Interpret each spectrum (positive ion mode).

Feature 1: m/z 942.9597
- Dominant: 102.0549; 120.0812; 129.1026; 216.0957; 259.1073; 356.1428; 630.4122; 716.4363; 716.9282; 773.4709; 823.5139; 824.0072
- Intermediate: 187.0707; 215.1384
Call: Fragments with one fitting formula: 120.0812 C8H10N+, 102.0549 C4H8NO2+. Often a marker: 120.0812 (phenylalanine immonium); isomers are possible. Eluted at 7.0 min.

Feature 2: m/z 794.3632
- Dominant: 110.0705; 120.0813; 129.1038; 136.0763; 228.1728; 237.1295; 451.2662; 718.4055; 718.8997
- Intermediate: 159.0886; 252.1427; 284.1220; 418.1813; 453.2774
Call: Fragments with one fitting formula: 129.1038 C6H13N2O+, 120.0813 C8H10N+. Often a marker: 120.0813 (phenylalanine immonium); isomers are possible. Eluted at 7.6 min.

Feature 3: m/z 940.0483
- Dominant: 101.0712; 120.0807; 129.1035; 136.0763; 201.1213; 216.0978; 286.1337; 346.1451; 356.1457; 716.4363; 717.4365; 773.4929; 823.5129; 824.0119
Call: Fragments with one fitting formula: 129.1035 C6H13N2O+, 101.0712 C4H9N2O+. Eluted at 7.2 min.

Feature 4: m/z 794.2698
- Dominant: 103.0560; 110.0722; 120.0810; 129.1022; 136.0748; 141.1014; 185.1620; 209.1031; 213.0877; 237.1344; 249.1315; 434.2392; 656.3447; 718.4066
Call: Fragments with one fitting formula: 120.0810 C8H10N+. Often a marker: 120.0810 (phenylalanine immonium); isomers are possible. Eluted at 7.8 min.

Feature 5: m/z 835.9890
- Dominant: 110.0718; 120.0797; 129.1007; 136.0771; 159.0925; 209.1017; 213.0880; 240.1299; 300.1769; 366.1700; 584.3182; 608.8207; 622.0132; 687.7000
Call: Fragments with one fitting formula: 136.0771 C8H10NO+. Often a marker: 136.0771 (tyrosine immonium); isomers are possible. Eluted at 7.5 min.

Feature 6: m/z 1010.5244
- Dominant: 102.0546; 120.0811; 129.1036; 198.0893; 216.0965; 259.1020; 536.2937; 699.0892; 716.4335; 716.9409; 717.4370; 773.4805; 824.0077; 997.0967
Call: Fragments with one fitting formula: 129.1036 C6H13N2O+, 120.0811 C8H10N+, 102.0546 C4H8NO2+. Often a marker: 120.0811 (phenylalanine immonium); isomers are possible. Eluted at 7.5 min.

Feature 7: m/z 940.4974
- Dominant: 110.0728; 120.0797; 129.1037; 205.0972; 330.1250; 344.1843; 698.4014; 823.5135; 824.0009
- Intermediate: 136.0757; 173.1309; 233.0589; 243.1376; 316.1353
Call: Fragments with one fitting formula: 129.1037 C6H13N2O+. Eluted at 7.8 min.

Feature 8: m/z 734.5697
- Dominant: 282.2767; 300.2822; 554.5117 [C34H68NO4+]; 572.5235 [C34H70NO5+]
- Intermediate: 184.0748 [C12H10NO+]; 264.2682 [C18H34N+]; 265.2552 [C18H33O+]; 283.2773; 536.4979; 555.5140; 556.5172; 573.5239
- Minor: 121.0999; 123.1195
Call: Ion C40H80NO10+, likely [M+H]+ of C40H79NO10; structure open. A better scan would help confirm this. Eluted at 12.3 min.

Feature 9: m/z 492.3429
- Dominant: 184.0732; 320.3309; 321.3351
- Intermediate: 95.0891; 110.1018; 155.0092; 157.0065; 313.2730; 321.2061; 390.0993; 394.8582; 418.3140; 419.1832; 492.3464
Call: Tentative composition C25H51NO6P+. A better scan would help confirm this. Eluted at 9.7 min.

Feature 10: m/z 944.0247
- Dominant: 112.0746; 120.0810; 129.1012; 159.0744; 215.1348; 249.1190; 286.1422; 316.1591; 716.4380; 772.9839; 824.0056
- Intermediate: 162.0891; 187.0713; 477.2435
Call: Fragments with one fitting formula: 120.0810 C8H10N+. Often a marker: 120.0810 (phenylalanine immonium); isomers are possible. Eluted at 7.5 min.

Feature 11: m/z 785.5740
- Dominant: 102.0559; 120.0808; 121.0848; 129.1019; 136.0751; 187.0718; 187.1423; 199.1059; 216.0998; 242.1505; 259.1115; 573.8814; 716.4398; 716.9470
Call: Fragments with one fitting formula: 102.0559 C4H8NO2+. Eluted at 7.0 min.

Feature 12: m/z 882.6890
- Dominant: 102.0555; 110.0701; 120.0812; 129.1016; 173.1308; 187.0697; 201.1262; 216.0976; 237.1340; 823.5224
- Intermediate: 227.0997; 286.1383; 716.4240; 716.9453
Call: Fragments with one fitting formula: 120.0812 C8H10N+, 102.0555 C4H8NO2+. Often a marker: 120.0812 (phenylalanine immonium); isomers are possible. Eluted at 7.7 min.

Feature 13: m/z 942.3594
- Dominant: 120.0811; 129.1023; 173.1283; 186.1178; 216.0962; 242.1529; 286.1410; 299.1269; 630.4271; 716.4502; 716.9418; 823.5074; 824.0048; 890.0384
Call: Fragments with one fitting formula: 120.0811 C8H10N+. Often a marker: 120.0811 (phenylalanine immonium); isomers are possible. Eluted at 7.3 min.

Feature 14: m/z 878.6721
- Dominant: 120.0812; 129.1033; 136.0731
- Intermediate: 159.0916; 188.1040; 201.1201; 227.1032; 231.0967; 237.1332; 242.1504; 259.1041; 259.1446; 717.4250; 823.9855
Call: Fragments with one fitting formula: 120.0812 C8H10N+. Often a marker: 120.0812 (phenylalanine immonium); isomers are possible. Eluted at 7.3 min.

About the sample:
Organism or sample type: Homo sapiens
Instrument: maXis
Preparation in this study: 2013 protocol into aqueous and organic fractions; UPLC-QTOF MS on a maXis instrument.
Method: aqueous extract, maXis
Material: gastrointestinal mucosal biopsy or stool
Data set: Human dataset
Tags: Human, Gastrointestinal tract
